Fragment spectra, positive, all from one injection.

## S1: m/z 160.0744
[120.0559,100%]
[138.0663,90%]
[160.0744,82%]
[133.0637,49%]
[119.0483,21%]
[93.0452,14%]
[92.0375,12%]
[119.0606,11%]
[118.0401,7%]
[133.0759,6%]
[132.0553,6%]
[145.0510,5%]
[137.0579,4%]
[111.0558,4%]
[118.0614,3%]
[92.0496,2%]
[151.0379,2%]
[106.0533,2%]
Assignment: Precursor loses HCN to 133.0637. Low-mass fragments fit 132.0553 C7H6N3+, 120.0559 C6H6N3+, 119.0606 C7H7N2+, 118.0401 C6H4N3+, 93.0452 C5H5N2+. No formula scored well. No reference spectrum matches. tR 12.7 min.

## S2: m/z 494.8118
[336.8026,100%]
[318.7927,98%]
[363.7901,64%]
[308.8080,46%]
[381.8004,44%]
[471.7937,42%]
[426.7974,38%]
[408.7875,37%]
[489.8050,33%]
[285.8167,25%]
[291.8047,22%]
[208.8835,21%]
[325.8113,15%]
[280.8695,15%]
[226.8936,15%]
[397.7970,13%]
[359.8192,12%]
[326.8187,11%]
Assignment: Likely inorganic or metal-containing ion. Estimated probability 0.80. tR 12.7 min.

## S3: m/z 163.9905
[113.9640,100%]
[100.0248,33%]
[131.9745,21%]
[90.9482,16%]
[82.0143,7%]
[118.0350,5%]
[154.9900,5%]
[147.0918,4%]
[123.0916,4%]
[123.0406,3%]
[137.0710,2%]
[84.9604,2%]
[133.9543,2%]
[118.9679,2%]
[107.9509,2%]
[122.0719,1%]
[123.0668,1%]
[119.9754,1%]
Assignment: Reads as iron adduct ion (FeC5H6N3+). Estimated probability 0.90. tR 13.1 min.

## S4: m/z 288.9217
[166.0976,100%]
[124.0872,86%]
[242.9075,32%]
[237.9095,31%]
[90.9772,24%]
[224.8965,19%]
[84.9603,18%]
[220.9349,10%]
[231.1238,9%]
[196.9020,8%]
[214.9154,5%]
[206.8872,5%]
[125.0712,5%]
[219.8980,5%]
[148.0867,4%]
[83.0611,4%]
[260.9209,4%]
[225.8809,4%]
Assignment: Likely inorganic or metal-containing ion. A better scan would help confirm this. Estimated probability 0.78. tR 13.1 min.

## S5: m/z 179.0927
[137.0823,100%] C6H9N4+ loss of C2H2O
[95.0609,37%] C5H7N2+ loss of C3H4N2O
[138.1027,30%]
[162.1026,28%]
[179.0932,27%] C8H11N4O+ precursor
[136.0870,21%] C7H10N3+ loss of HNCO
[97.0765,19%] C5H9N2+ loss of C3H2N2O
[111.0920,12%] C6H11N2+ loss of C2N2O
[110.0717,12%] C5H8N3+ loss of C3H3NO
[121.0764,11%] C7H9N2+ loss of CH2N2O
[81.0453,10%] C4H5N2+ loss of C4H6N2O
[122.0716,8%] C6H8N3+ loss of C2H3NO
[137.1060,8%]
[124.0873,8%] C6H10N3+ loss of C2HNO
[138.0665,8%] C6H8N3O+ loss of C2H3N
[120.0560,8%] C6H6N3+ loss of C2H5NO
[96.0561,8%] C4H6N3+ loss of C4H5NO
[139.1105,7%]
Assignment: Ion C8H11N4O+, likely [M+H]+ of C8H10N4O; structure open. Estimated probability 0.86. tR 12.7 min.

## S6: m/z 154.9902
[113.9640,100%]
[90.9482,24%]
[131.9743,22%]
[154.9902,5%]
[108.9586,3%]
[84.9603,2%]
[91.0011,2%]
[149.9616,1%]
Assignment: Likely inorganic or metal-containing ion. Estimated probability 0.80. tR 13.1 min.

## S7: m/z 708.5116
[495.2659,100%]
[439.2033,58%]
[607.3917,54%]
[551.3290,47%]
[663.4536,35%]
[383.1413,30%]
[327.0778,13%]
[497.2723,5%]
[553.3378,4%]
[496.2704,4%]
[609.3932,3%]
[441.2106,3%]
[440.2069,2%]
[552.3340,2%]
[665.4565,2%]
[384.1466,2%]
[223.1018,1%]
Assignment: Precursor loses C2H7N to 663.4536. Formula candidates: C44H71NO4P+ (score 0.12, explains 83%). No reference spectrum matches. tR 12.8 min.

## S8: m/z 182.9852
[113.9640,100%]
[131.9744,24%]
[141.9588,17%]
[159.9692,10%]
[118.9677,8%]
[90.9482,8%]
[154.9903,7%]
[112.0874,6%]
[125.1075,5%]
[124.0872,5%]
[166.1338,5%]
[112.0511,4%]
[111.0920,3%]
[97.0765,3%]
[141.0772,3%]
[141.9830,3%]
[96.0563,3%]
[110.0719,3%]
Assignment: No formula scored well. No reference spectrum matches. tR 12.5 min.

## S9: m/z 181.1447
[181.1446,100%] C9H17N4+ precursor
[116.9722,97%]
[164.1183,69%] C9H14N3+ loss of NH3
[123.0919,58%] C7H11N2+ loss of C2H6N2
[139.0975,56%] C6H11N4+ loss of C3H6
[97.0765,47%] C5H9N2+ loss of C4H8N2
[138.1026,43%] C7H12N3+ loss of C2H5N
[139.9878,43%]
[122.0715,37%] C6H8N3+ loss of C3H9N
[111.9687,36%]
[112.0874,28%] C5H10N3+ loss of C4H7N
[111.0920,26%] C6H11N2+ loss of C3H6N2
[110.0717,24%] C5H8N3+ loss of C4H9N
[98.0719,22%] C4H8N3+ loss of C5H9N
[139.0617,22%]
[140.1181,20%] C7H14N3+ loss of C2H3N
[98.9617,18%]
[164.0820,18%]
Assignment: Ion formula probably C9H17N4+. Estimated probability 0.88. tR 13.0 min.

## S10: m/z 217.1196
[217.1189,100%] C10H13N6+ precursor
[175.0978,64%] C9H11N4+ loss of CH2N2
[176.0925,62%]
[134.0714,42%] C7H8N3+ loss of C3H5N3
[135.0660,38%] C6H7N4+ loss of C4H6N2
[177.1004,35%] C8H11N5+•
[149.0823,30%] C7H9N4+ loss of C3H4N2
[110.0715,24%] C5H8N3+ loss of C5H5N3
[136.0738,22%] C6H8N4+•
[200.0919,18%]
[148.0867,16%] C8H10N3+ loss of C2H3N3
[122.0714,15%] C6H8N3+ loss of C4H5N3
[137.0823,14%] C6H9N4+ loss of C4H4N2
[159.0659,13%]
[190.1082,13%]
[81.0455,12%] C4H5N2+ loss of C6H8N4
[108.0564,12%] C5H6N3+ loss of C5H7N3
[95.0604,11%] C5H7N2+ loss of C5H6N4
Assignment: Ion formula probably C10H13N6+. Estimated probability 0.74. tR 12.8 min.

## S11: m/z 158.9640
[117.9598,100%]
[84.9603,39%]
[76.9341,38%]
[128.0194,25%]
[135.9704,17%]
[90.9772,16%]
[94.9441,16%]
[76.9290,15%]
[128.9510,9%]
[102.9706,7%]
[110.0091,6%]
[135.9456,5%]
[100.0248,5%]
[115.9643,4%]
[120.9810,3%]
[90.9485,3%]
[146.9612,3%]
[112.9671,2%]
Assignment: Likely inorganic or metal-containing ion. Estimated probability 0.80. tR 13.1 min.

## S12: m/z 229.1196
[188.1060,100%] C10H12N4+•
[147.0666,95%] C7H7N4+ loss of C4H6N2
[229.1199,92%] C11H13N6+ precursor
[188.0927,75%] C9H10N5+ loss of C2H3N
[187.0979,68%] C10H11N4+ loss of CH2N2
[106.0405,35%] C5H4N3+ loss of C6H9N3
[161.0820,27%] C8H9N4+ loss of C3H4N2
[202.1087,27%] C10H12N5+ loss of HCN
[147.0791,24%] C8H9N3+•
[149.0821,22%] C7H9N4+ loss of C4H4N2
[189.1005,20%]
[146.0714,19%] C8H8N3+ loss of C3H5N3
[120.0560,17%] C6H6N3+ loss of C5H7N3
[110.0718,17%] C5H8N3+ loss of C6H5N3
[122.0716,15%] C6H8N3+ loss of C5H5N3
[134.0710,15%] C7H8N3+ loss of C4H5N3
[212.0933,15%] C11H10N5+ loss of NH3
[81.0453,12%] C4H5N2+ loss of C7H8N4
Assignment: Ion formula probably C11H13N6+. Estimated probability 0.57. tR 12.8 min.

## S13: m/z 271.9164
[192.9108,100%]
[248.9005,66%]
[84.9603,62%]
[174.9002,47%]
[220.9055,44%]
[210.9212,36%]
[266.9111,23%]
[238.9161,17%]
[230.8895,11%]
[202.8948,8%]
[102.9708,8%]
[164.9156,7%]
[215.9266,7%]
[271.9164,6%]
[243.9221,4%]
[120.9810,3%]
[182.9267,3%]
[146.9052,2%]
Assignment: Likely inorganic or metal-containing ion. Estimated probability 0.80. tR 13.1 min.

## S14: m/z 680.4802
[495.2660,100%] C30H40O4P+ loss of C12H27N
[439.2035,59%] C26H32O4P+
[551.3286,47%] C34H48O4P+ loss of C8H19N
[607.3915,44%] C38H56O4P+ loss of C4H11N
[383.1409,34%] C22H24O4P+
[663.4544,24%] C42H64O4P+ loss of NH3
[327.0778,15%] C18H16O4P+
[383.0914,2%]
[663.5683,1%]
[637.1190,1%]
[91.9478,1%]
Assignment: [M+NH4]+ of C42H63O4P, probably Tris(2,4-di-tert-butylphenyl)phosphate, CC(C)(C)c1ccc(OP(=O)(Oc2ccc(C(C)(C)C)cc2C(C)(C)C)Oc2ccc(C(C)(C)C)cc2C(C)(C)C)c(C(C)(C)C)c1. Likely class: Organic phosphoric acids and derivatives. Estimated probability 0.84. tR 12.8 min.
Possible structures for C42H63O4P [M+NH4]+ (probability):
84% Tris(2,4-di-tert-butylphenyl)phosphate, CC(C)(C)c1ccc(OP(=O)(Oc2ccc(C(C)(C)C)cc2C(C)(C)C)Oc2ccc(C(C)(C)C)cc2C(C)(C)C)c(C(C)(C)C)c1
16% something else

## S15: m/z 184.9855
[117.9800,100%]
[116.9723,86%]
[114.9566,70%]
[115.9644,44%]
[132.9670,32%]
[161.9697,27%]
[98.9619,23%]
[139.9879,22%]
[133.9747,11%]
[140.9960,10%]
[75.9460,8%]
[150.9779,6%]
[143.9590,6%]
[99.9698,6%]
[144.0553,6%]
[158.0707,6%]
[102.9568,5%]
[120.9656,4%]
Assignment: Likely inorganic or metal-containing ion. Estimated probability 0.80. tR 13.0 min.

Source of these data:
Acquired on: Q Exactive
Run type: standard
Material: 25 xenobiotic standards
Project: Ocean Xenobiotoc PPL Extraction Efficiency Experiment
